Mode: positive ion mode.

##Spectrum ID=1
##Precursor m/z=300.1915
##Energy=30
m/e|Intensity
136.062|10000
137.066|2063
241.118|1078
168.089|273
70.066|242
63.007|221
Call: Ion formula probably C14H26N3O4+. RT = 6.5 min

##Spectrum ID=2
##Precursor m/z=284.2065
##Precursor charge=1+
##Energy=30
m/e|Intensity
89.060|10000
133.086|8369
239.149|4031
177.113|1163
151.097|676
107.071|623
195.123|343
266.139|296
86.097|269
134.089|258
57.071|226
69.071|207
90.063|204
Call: [M+NH4]+ of C12H26O6; best candidate, uncertain: 3,6,9,12,15-Pentaoxaheptadecan-1-ol, CCOCCOCCOCCOCCOCCO. Likely class: Organooxygen compounds. RT = 6.5 min.
Possible structures for C12H26O6 [M+NH4]+ (probability): 3,6,9,12,15-Pentaoxaheptadecan-1-ol, CCOCCOCCOCCOCCOCCO 0.54; not listed 0.46
Fragment ions: 89.060 = C4H9O2+ (loss of C8H21NO4); 107.071 = C4H11O3+ (loss of C8H19NO3); 133.086 = C6H13O3+ (loss of C6H17NO3); 151.097 = C6H15O4+ (loss of C6H15NO2); 239.149 = C10H23O6+ (loss of C2H7N)

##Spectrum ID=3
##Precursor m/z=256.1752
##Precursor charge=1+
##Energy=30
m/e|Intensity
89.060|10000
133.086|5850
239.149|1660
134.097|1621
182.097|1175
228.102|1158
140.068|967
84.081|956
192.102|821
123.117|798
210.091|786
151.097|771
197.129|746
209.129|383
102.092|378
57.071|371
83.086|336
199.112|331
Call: [M+NH4]+ of C10H22O6; best candidate, uncertain: pentaethylene glycol, OCCOCCOCCOCCOCCO. RT = 6.5 min.
Possible structures for C10H22O6 [M+NH4]+ (probability): pentaethylene glycol, OCCOCCOCCOCCOCCO 0.52; not listed 0.48
Fragment ions: 89.060 = C4H9O2+ (loss of C6H17NO4); 123.117 = C9H15+ (loss of CH11NO6); 133.086 = C6H13O3+ (loss of C4H13NO3); 151.097 = C6H15O4+ (loss of C4H11NO2); 239.149 = C10H23O6+ (loss of NH3)

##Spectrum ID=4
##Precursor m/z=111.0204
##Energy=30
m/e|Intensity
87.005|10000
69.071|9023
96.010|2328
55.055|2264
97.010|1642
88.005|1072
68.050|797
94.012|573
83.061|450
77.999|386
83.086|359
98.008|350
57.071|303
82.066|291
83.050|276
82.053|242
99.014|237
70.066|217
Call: No formula scored well. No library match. The spectrum may be mixed. RT = 6.5 min

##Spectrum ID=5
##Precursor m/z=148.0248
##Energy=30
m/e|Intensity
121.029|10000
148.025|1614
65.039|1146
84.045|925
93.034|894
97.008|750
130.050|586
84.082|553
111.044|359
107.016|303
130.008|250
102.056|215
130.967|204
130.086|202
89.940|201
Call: No formula scored well. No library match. The spectrum may be mixed. RT = 6.5 min

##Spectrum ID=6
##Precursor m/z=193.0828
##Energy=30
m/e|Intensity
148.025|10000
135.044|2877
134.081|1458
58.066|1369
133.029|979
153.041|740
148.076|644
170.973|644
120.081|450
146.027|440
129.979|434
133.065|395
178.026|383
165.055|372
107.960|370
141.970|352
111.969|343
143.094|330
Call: Losses from the precursor: C2H7N to 148.025. Low-mass fragments fit 134.081 C5H12NO3+. No formula scored well. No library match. The spectrum may be mixed. RT = 6.6 min

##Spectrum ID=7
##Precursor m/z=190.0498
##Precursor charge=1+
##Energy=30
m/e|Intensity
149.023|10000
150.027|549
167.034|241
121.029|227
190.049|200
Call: Ion formula probably C10H8NO3+. RT = 6.6 min.
Fragment ions: 149.023 = C8H5O3+ (loss of C2H3N); 190.049 = C10H8NO3+ precursor

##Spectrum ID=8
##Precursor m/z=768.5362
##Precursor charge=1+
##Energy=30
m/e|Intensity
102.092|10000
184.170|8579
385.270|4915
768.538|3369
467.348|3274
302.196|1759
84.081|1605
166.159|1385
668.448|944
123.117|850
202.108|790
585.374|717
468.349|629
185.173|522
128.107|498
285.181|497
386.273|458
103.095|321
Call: Low-mass fragments fit 166.159 C11H20N+, 123.117 C9H15+, 102.092 C5H12NO+, 84.081 C5H10N+. Often a marker: 84.081 (lysine or pipecolate immonium); isomers are possible. No formula scored well. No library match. RT = 6.6 min

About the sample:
Sample origin: Mus musculus
Mass spectrometer: Thermo Q Exactive Orbitrap
Study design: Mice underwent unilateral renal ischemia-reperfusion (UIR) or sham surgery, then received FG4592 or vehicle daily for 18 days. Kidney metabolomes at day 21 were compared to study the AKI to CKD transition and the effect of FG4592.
Treatment: sham surgery
Time: day 21 after surgery
Strain: C57BL/6
Material: kidney
Method: positive mode
Project: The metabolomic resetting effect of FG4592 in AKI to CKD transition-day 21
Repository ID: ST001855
